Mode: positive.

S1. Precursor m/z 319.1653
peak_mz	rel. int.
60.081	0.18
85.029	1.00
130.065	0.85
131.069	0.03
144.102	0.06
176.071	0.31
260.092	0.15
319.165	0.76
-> [M+H]+ of C17H22N2O4; best candidate, uncertain: C[N+](C)(C)CC(CC(=O)[O-])OC(=O)Cc1c[nH]c2ccccc12. Likely class: Indoles and derivatives. Retention time: 2.3 min.
Ranked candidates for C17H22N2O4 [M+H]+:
- C[N+](C)(C)CC(CC(=O)[O-])OC(=O)Cc1c[nH]c2ccccc12 0.63
- other 0.37
Annotated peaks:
- 319.165 = precursor
- 260.092 = C14H14NO4+ loss of C3H9N
- 176.071 = C10H10NO2+ loss of C7H13NO2
- 144.102 = C7H14NO2+ loss of C10H9NO2
- 130.065 = C9H8N+ loss of C8H15NO4
- 85.029 = C4H5O2+
- 60.081 = C3H10N+

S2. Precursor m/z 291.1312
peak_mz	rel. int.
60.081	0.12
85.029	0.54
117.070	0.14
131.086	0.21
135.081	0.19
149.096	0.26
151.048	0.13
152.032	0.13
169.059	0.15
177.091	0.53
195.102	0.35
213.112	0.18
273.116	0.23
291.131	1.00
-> C13H20N2NaO4+; most likely C13H20N2O4 as [M+Na]+. No structure assigned. Likely class: Carboxylic acids and derivatives. Another ion of the same compound would help confirm this. Retention time: 2.4 min.
Annotated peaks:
- 291.131 = precursor
- 213.112 = C11H17O4+ loss of C2H3N2Na
- 195.102 = C11H15O3+ loss of C2H5N2NaO
- 177.091 = C11H13O2+ loss of C2H7N2NaO2
- 169.059 = C5H10N2NaO3+ loss of C8H10O
- 152.032 = C5H7NNaO3+ loss of C8H13NO
- 151.048 = C5H8N2NaO2+ loss of C8H12O2
- 149.096 = C10H13O+ loss of C3H7N2NaO3
- 135.081 = C9H11O+ loss of C4H9N2NaO3
- 131.086 = C10H11+ loss of C3H9N2NaO4
- 117.070 = C9H9+ loss of C4H11N2NaO4
- 85.029 = C4H5O2+
- 60.081 = C3H10N+

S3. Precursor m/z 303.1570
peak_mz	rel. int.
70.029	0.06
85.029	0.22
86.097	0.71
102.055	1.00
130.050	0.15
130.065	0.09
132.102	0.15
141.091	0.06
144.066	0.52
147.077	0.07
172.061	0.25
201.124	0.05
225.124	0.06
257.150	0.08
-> C13H23N2O6+; most likely C13H22N2O6 as [M+H]+. No structure assigned. Likely class: Carboxylic acids and derivatives. Retention time: 2.3 min.
Annotated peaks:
- 257.150 = C12H21N2O4+ loss of CH2O2
- 225.124 = C11H17N2O3+ loss of C2H6O3
- 201.124 = C9H17N2O3+ loss of C4H6O3
- 172.061 = C7H10NO4+ loss of C6H13NO2
- 147.077 = C5H11N2O3+ loss of C8H12O3
- 144.066 = C6H10NO3+ loss of C7H13NO3
- 141.091 = C8H13O2+ loss of C5H10N2O4
- 132.102 = C6H14NO2+ loss of C7H9NO4
- 130.065 = C9H8N+ loss of C4H15NO6
- 130.050 = C5H8NO3+ loss of C8H15NO3
- 102.055 = C4H8NO2+
- 86.097 = C5H12N+
- 85.029 = C4H5O2+
- 70.029 = C3H4NO+

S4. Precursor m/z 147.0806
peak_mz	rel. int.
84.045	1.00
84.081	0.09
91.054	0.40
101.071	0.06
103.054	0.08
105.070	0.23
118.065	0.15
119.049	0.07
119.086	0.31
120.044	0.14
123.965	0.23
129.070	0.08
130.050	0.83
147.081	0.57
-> Composition C10H11O+; not identified further. Possibly formed in the source. Retention time: 2.3 min.

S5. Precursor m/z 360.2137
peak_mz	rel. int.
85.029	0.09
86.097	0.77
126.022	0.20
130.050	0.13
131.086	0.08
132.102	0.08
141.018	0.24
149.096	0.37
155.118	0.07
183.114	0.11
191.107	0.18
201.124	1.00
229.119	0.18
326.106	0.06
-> [M+H]+ of C16H29N3O6; a weak lead is Asp-Ile-Ile, CCC(C)C(NC(=O)C(NC(=O)C(N)CC(=O)O)C(C)CC)C(=O)O or something close to it. This scan alone may not settle the call. Retention time: 2.4 min.
Annotated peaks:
- 229.119 = C10H17N2O4+ loss of C6H13NO2
- 201.124 = C9H17N2O3+ loss of C7H13NO3
- 191.107 = C12H15O2+ loss of C4H15N3O4
- 183.114 = C9H15N2O2+ loss of C7H15NO4
- 155.118 = C8H15N2O+
- 149.096 = C10H13O+
- 141.018 = C6H5O4+
- 132.102 = C6H14NO2+
- 131.086 = C10H11+
- 130.050 = C5H8NO3+
- 86.097 = C5H12N+
- 85.029 = C4H5O2+

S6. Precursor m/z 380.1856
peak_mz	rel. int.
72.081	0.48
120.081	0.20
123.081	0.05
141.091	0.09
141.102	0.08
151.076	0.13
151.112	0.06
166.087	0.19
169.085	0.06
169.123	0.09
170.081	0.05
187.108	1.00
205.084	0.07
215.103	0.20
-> Fragments with one fitting formula: 169.123 C10H17O2+, 151.112 C10H15O+, 141.102 C7H13N2O+, 120.081 C8H10N+, 72.081 C4H10N+. Often a marker: 120.081 (phenylalanine immonium); isomers are possible. Ranked ion formulas (unconfirmed): C15H30N3O6S+ (97% of fragment height). Retention time: 2.2 min.

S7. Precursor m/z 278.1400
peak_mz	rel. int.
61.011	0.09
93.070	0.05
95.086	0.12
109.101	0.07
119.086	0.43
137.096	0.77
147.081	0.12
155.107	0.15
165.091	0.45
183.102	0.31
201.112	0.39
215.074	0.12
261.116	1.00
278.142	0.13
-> Tentative composition C15H20NO4+. This scan alone may not settle the call. Retention time: 2.3 min.
Annotated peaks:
- 278.142 = precursor
- 201.112 = C10H17O4+ loss of C5H3N
- 183.102 = C10H15O3+ loss of C5H5NO
- 165.091 = C10H13O2+ loss of C5H7NO2
- 155.107 = C9H15O2+ loss of C6H5NO2
- 147.081 = C10H11O+ loss of C5H9NO3
- 137.096 = C9H13O+ loss of C6H7NO3
- 119.086 = C9H11+ loss of C6H9NO4
- 109.101 = C8H13+ loss of C7H7NO4
- 95.086 = C7H11+ loss of C8H9NO4
- 93.070 = C7H9+ loss of C8H11NO4

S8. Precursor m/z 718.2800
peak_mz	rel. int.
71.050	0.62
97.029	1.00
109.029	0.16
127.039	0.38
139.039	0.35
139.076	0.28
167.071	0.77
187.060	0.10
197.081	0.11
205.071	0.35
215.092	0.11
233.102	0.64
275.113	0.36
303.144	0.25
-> Fragments with one fitting formula: 139.039 C7H7O3+, 127.039 C6H7O3+, 109.029 C6H5O2+, 97.029 C5H5O2+, 71.050 C4H7O+. Ranked ion formulas (unconfirmed): C28H48NO20+ (96% of fragment height); C46H40NO7+ (96% of fragment height). Retention time: 2.5 min.

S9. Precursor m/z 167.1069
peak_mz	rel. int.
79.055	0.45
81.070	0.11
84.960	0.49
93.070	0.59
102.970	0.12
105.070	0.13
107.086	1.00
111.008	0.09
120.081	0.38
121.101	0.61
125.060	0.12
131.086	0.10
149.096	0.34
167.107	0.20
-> Neutral losses: H2O to 149.096, C3H6 to 125.060, CH2O2 to 121.101, C2H4O2 to 107.086. Ranked ion formulas (unconfirmed): C10H15O2+ (75% of fragment height). If C10H15O2+: peaks explained: 149.096 C10H13O+, 131.086 C10H11+, 125.060 C7H9O2+, 121.101 C9H13+, 107.086 C8H11+, 105.070 C8H9+, 93.070 C7H9+, 81.070 C6H9+, 79.055 C6H7+. Retention time: 2.3 min.

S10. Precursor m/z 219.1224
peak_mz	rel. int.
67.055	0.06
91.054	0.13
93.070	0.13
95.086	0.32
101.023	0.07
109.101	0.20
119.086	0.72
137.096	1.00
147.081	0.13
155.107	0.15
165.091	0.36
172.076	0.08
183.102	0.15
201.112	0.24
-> [M+H]+ of C10H18O5; a weak lead is 4-hydroxydecanedioic acid, O=C(O)CCCCCC(O)CCC(=O)O or something close to it. Likely class: Hydroxy acids and derivatives. Retention time: 2.3 min.
Ranked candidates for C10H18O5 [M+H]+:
- Hydroxysebacic acid, O=C(O)CCCCCCC(O)CC(=O)O 0.30
- 4-hydroxydecanedioic acid, O=C(O)CCCCCC(O)CCC(=O)O 0.05
- 5-Hydroxysebacate, O=C(O)CCCCC(O)CCCC(=O)O 0.05
- 2-Hydroxydecanedioic acid, O=C(O)CCCCCCCC(O)C(=O)O 0.03
- other 0.57
Annotated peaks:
- 201.112 = C10H17O4+ loss of H2O
- 183.102 = C10H15O3+ loss of 2 H2O
- 165.091 = C10H13O2+ loss of 3 H2O
- 155.107 = C9H15O2+ loss of CH2O2 + H2O
- 147.081 = C10H11O+ loss of H8O4
- 137.096 = C9H13O+ loss of CH6O4
- 119.086 = C9H11+ loss of CH8O5
- 109.101 = C8H13+ loss of C2H6O5
- 101.023 = C4H5O3+ loss of C6H14O2
- 95.086 = C7H11+ loss of C3H8O5
- 93.070 = C7H9+ loss of C3H10O5
- 91.054 = C7H7+ loss of C3H12O5
- 67.055 = C5H7+ loss of C5H12O5

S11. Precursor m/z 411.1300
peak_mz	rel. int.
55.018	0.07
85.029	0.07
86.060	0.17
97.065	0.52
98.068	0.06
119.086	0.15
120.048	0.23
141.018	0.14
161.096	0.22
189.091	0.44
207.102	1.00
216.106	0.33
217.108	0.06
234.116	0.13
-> Tentative composition C19H23O10+. This scan alone may not settle the call. Retention time: 2.3 min.
Annotated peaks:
- 207.102 = C12H15O3+
- 189.091 = C12H13O2+
- 161.096 = C11H13O+
- 141.018 = C6H5O4+
- 119.086 = C9H11+
- 97.065 = C6H9O+
- 85.029 = C4H5O2+
- 55.018 = C3H3O+

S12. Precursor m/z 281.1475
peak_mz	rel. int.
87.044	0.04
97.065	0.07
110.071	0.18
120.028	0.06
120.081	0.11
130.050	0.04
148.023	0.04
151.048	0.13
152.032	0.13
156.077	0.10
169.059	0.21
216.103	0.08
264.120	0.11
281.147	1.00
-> [M+Na]+ of C12H22N2O4; probably Gln-C7:0, CCCCCCC(=O)NC(CCC(N)=O)C(=O)O or a near isomer. Likely class: Carboxylic acids and derivatives. Retention time: 2.5 min.
Ranked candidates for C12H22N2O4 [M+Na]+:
- Gln-C7:0, CCCCCCC(=O)NC(CCC(N)=O)C(=O)O 0.11
- other 0.89
Annotated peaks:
- 281.147 = precursor
- 264.120 = C12H19NNaO4+ loss of NH3
- 169.059 = C5H10N2NaO3+ loss of C7H12O
- 152.032 = C5H7NNaO3+ loss of C7H15NO
- 151.048 = C5H8N2NaO2+ loss of C7H14O2
- 130.050 = C5H8NO3+ loss of C7H14NNaO
- 120.081 = C8H10N+ loss of C4H12NNaO4
- 97.065 = C6H9O+ loss of C6H13N2NaO3
- 87.044 = C4H7O2+ loss of C8H15N2NaO2

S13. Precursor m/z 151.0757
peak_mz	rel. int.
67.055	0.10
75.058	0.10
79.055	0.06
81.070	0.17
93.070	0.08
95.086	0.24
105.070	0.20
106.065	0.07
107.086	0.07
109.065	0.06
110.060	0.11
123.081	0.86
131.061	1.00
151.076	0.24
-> C9H11O2+; most likely C9H10O2 as [M+H]+. No structure assigned. Retention time: 2.4 min.
Ranked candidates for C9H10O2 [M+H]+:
- 2-Ethyl-4-(2-furanyl)-2-propenal, CCC(C=O)=Cc1ccco1 0.10
- 3,3-dimethyl-6-oxocyclohexa-1,4-diene-1-carbaldehyde, CC1(C)C=CC(=O)C(C=O)=C1 0.06
- 3-(3-methyl-2-oxocyclopent-3-en-1-ylidene)propanal, CC1=CCC(=CCC=O)C1=O 0.05
- 3-methyl-5,6-dihydro-4H-1-benzofuran-2-one, CC1=C2CCCC=C2OC1=O 0.04
- other 0.75
Annotated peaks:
- 151.076 = precursor
- 123.081 = C8H11O+ loss of CO
- 109.065 = C7H9O+ loss of C2H2O
- 107.086 = C8H11+ loss of CO2
- 105.070 = C8H9+ loss of CH2O2
- 95.086 = C7H11+ loss of C2O2
- 93.070 = C7H9+ loss of C2H2O2
- 81.070 = C6H9+ loss of C3H2O2
- 79.055 = C6H7+ loss of C3H4O2
- 67.055 = C5H7+ loss of C4H4O2

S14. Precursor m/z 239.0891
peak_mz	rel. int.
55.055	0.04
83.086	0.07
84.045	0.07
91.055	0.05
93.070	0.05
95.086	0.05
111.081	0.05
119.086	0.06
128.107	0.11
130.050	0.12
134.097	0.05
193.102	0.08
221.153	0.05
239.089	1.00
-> Fragments with one fitting formula: 134.097 C9H12N+, 130.050 C5H8NO3+, 111.081 C7H11O+, 95.086 C7H11+, 93.070 C7H9+, 84.045 C4H6NO+, 83.086 C6H11+, 55.055 C4H7+. Often a marker: 84.045 (glutamate or glutamine fragment); isomers are possible. Retention time: 2.3 min.

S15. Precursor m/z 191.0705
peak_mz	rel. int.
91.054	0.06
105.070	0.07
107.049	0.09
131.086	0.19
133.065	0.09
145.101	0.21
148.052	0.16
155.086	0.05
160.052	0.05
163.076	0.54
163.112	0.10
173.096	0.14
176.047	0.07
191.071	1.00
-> [M+H-H2O]+ of C11H12O4; a weak lead is 3,4-Dimethoxycinnamic acid, COc1ccc(C=CC(=O)O)cc1OC or something close to it. Retention time: 2.5 min.
Ranked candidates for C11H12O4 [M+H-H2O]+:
- 3,4-Dimethoxycinnamic acid, COc1ccc(C=CC(=O)O)cc1OC 0.44
- 3,5-Dimethoxycinnamic acid, COc1cc(C=CC(=O)O)cc(OC)c1 0.03
- other 0.53
Annotated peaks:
- 191.071 = precursor
- 176.047 = C10H8O3+•
- 163.076 = C10H11O2+ loss of CO
- 160.052 = C10H8O2+•
- 148.052 = C9H8O2+•
- 133.065 = C9H9O+ loss of C2H2O2
- 107.049 = C7H7O+ loss of C4H4O2
- 105.070 = C8H9+ loss of C3H2O3
- 91.054 = C7H7+ loss of C4H4O3

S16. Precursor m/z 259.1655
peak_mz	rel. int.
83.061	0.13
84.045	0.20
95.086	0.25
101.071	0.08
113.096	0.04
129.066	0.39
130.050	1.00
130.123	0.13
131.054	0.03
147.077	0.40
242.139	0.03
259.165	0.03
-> [M+H]+ of C12H22N2O4; a weak lead is 4-methylhexanoylglutamine, CCC(C)CCC(=O)NC(CCC(N)=O)C(=O)O or something close to it. Likely class: Carboxylic acids and derivatives. Retention time: 2.5 min.
Ranked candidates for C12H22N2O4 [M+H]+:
- Gln-C7:0, CCCCCCC(=O)NC(CCC(N)=O)C(=O)O 0.30
- 4-methylhexanoylglutamine, CCC(C)CCC(=O)NC(CCC(N)=O)C(=O)O 0.14
- CC(C)CCCC(=O)NC(CCC(N)=O)C(=O)O (in silico) 0.04
- other 0.52
Annotated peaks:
- 259.165 = precursor
- 147.077 = C5H11N2O3+ loss of C7H12O
- 130.123 = C7H16NO+ loss of C5H7NO3
- 130.050 = C5H8NO3+ loss of C7H15NO
- 129.066 = C5H9N2O2+ loss of C7H14O2
- 113.096 = C7H13O+ loss of C5H10N2O3
- 101.071 = C4H9N2O+ loss of C8H14O3
- 95.086 = C7H11+ loss of C5H12N2O4
- 84.045 = C4H6NO+ loss of C8H17NO3
- 83.061 = C4H7N2+ loss of C8H16O4

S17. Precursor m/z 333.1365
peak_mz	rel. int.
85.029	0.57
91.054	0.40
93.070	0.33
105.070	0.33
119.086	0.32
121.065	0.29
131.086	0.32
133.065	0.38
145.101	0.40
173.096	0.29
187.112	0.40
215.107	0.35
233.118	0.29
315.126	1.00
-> Tentative composition C15H25O6S+. Another ion of the same compound would help confirm this. Retention time: 2.5 min.
Annotated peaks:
- 315.126 = C15H23O5S+ loss of H2O
- 233.118 = C14H17O3+ loss of CH8O3S
- 215.107 = C14H15O2+ loss of CH10O4S
- 187.112 = C13H15O+ loss of C2H10O5S
- 173.096 = C12H13O+ loss of C3H12O5S
- 145.101 = C11H13+ loss of C4H12O6S
- 133.065 = C9H9O+
- 131.086 = C10H11+
- 121.065 = C8H9O+
- 119.086 = C9H11+
- 105.070 = C8H9+
- 93.070 = C7H9+
- 91.054 = C7H7+
- 85.029 = C4H5O2+

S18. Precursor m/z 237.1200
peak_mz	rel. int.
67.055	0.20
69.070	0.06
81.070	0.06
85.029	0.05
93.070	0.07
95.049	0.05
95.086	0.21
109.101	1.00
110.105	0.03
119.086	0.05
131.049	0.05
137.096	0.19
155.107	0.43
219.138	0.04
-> Fragments with one fitting formula: 155.107 C9H15O2+, 137.096 C9H13O+, 109.101 C8H13+, 95.086 C7H11+, 93.070 C7H9+, 81.070 C6H9+, 69.070 C5H9+, 67.055 C5H7+. Retention time: 2.5 min.

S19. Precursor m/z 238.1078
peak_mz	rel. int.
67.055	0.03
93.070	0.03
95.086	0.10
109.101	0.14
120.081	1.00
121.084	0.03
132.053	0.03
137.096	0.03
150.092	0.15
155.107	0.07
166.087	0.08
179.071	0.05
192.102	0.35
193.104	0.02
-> C12H16NO4+; most likely C12H15NO4 as [M+H]+. No structure assigned. Likely class: Carboxylic acids and derivatives. Retention time: 2.4 min.
Ranked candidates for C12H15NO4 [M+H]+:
- N-lactoyl-phenylalanine, CC(O)C(=O)NC(Cc1ccccc1)C(=O)O 0.21
- other 0.79
Annotated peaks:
- 192.102 = C11H14NO2+ loss of CH2O2
- 179.071 = C10H11O3+ loss of C2H5NO
- 166.087 = C9H12NO2+ loss of C3H4O2
- 155.107 = C9H15O2+ loss of C3HNO2
- 150.092 = C9H12NO+ loss of C3H4O3
- 120.081 = C8H10N+ loss of C4H6O4
- 109.101 = C8H13+ loss of C4H3NO4
- 95.086 = C7H11+ loss of C5H5NO4

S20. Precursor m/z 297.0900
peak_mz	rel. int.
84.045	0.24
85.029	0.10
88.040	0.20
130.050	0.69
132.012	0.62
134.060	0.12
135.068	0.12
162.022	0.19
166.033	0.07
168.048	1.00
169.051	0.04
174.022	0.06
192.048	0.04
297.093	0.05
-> Neutral losses: C5H7NO3 to 168.048. Fragments with one fitting formula: 130.050 C5H8NO3+, 88.040 C3H6NO2+, 85.029 C4H5O2+, 84.045 C4H6NO+. Often a marker: 84.045 (glutamate or glutamine fragment); isomers are possible. Ranked ion formulas (unconfirmed): C13H17N2O4S+ (93% of fragment height). Retention time: 2.5 min.

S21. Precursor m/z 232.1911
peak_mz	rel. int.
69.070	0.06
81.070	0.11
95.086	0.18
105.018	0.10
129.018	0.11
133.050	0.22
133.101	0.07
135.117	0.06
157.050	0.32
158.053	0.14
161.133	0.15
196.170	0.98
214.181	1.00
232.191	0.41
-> C12H26NO3+; most likely C12H25NO3 as [M+H]+. No structure assigned. Retention time: 2.4 min.
Annotated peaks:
- 232.191 = precursor
- 214.181 = C12H24NO2+ loss of H2O
- 196.170 = C12H22NO+ loss of 2 H2O
- 161.133 = C12H17+ loss of H9NO3
- 135.117 = C10H15+ loss of C2H11NO3
- 133.101 = C10H13+ loss of C2H13NO3
- 95.086 = C7H11+ loss of C5H15NO3
- 81.070 = C6H9+ loss of C6H17NO3
- 69.070 = C5H9+ loss of C7H17NO3

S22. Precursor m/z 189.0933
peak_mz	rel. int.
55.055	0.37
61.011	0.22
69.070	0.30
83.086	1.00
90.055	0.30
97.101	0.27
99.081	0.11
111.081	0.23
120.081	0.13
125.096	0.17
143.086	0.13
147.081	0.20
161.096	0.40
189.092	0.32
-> Fragments with one fitting formula: 125.096 C8H13O+, 111.081 C7H11O+, 99.081 C6H11O+, 97.101 C7H13+, 83.086 C6H11+, 69.070 C5H9+, 55.055 C4H7+. Retention time: 2.3 min.

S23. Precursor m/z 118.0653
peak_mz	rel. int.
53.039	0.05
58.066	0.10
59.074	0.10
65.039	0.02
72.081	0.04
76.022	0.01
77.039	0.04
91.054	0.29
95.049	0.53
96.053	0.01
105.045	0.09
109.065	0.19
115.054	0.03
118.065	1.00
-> Composition C8H8N+; not identified further. Retention time: 2.3 min.

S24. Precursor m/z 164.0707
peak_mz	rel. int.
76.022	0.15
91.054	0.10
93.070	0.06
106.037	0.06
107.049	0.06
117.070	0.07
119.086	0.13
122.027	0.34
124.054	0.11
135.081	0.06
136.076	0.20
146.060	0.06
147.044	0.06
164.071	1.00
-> Tentative composition C9H10NO2+. Retention time: 2.3 min.

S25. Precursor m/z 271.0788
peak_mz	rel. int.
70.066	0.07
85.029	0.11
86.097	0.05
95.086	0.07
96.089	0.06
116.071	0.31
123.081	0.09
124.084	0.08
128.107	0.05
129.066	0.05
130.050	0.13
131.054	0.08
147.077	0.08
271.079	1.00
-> Fragments with one fitting formula: 147.077 C5H11N2O3+, 130.050 C5H8NO3+, 129.066 C5H9N2O2+, 116.071 C5H10NO2+, 85.029 C4H5O2+, 70.066 C4H8N+. Often a marker: 70.066 (proline immonium); isomers are possible. Ranked ion formulas (unconfirmed): C8H11N6O5+ (57% of fragment height). Retention time: 2.4 min.

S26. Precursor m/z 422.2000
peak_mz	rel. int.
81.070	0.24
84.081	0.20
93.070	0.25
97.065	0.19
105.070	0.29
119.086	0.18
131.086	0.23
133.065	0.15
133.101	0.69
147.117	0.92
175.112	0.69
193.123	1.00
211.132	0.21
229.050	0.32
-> Tentative composition C18H32NO10+. Retention time: 2.3 min.
Annotated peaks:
- 229.050 = C13H9O4+ loss of C5H23NO6
- 193.123 = C12H17O2+
- 175.112 = C12H15O+
- 147.117 = C11H15+
- 133.101 = C10H13+
- 133.065 = C9H9O+
- 131.086 = C10H11+
- 119.086 = C9H11+
- 105.070 = C8H9+
- 97.065 = C6H9O+
- 93.070 = C7H9+
- 81.070 = C6H9+

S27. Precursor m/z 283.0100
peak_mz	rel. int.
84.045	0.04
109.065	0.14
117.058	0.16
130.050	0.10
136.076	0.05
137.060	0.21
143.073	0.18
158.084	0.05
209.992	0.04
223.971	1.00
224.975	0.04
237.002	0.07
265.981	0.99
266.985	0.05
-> Tentative composition C11H12BrN2O2+. Retention time: 2.3 min.
Annotated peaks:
- 265.981 = C11H9BrNO2+ loss of NH3
- 237.002 = C10H10BrN2+ loss of CH2O2
- 223.971 = C9H7BrNO+ loss of C2H5NO
- 209.992 = C9H9BrN+ loss of C2H3NO2
- 143.073 = C10H9N+•
- 137.060 = C8H9O2+ loss of C3H3BrN2
- 136.076 = C8H10NO+ loss of C3H2BrNO
- 117.058 = C8H7N+•
- 109.065 = C7H9O+ loss of C4H3BrN2O
- 84.045 = C4H6NO+ loss of C7H6BrNO

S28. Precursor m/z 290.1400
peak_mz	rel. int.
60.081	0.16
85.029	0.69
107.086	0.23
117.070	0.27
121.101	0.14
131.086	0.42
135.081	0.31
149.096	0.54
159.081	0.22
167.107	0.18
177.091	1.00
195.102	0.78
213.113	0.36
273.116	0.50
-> Ranked ion formulas (unconfirmed): C16H20NO4+ (90% of fragment height). If C16H20NO4+: assigned ions: 213.113 C11H17O4+, 195.102 C11H15O3+, 177.091 C11H13O2+, 167.107 C10H15O2+, 159.081 C11H11O+, 149.096 C10H13O+, 135.081 C9H11O+, 131.086 C10H11+, 121.101 C9H13+, 117.070 C9H9+, 107.086 C8H11+, 85.029 C4H5O2+. Retention time: 2.4 min.

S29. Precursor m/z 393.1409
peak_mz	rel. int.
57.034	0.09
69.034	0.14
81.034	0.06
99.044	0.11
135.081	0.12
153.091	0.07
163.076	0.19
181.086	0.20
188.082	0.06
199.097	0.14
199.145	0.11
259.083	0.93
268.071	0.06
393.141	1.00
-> C17H21N4O7+; most likely C17H20N4O7 as [M+H]+. No structure assigned. Likely class: Pteridines and derivatives. Retention time: 2.3 min.
Ranked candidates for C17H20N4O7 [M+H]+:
- Cc1cc2nc3c(=O)[nH]c(=O)nc-3n(CC(O)C(O)C(O)CO)c2cc1CO 0.06
- Riboflavol, Cc1cc2nc3c(=O)n(O)c(=O)nc-3n(CC(O)C(O)C(O)CO)c2cc1C 0.05
- Cc1cc2c(nc3c(=O)[nH]c(=O)nc-3n2CC(O)C(O)C(O)CO)c(O)c1C (in silico) 0.03
- other 0.86
Annotated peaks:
- 393.141 = precursor
- 268.071 = C14H10N3O3+ loss of C3H11NO4
- 199.097 = C10H15O4+ loss of C7H6N4O3
- 188.082 = C10H10N3O+
- 181.086 = C10H13O3+
- 163.076 = C10H11O2+
- 153.091 = C9H13O2+
- 135.081 = C9H11O+
- 99.044 = C5H7O2+
- 81.034 = C5H5O+
- 69.034 = C4H5O+
- 57.034 = C3H5O+

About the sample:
Organism: Homo sapiens
Instrument: Q Exactive
This injection: material: urine; method: C18 positive ESI, Q Exactive; extract: methanol; clinical group: healthy
Title: Amerindians UrbanizationGradient
Repository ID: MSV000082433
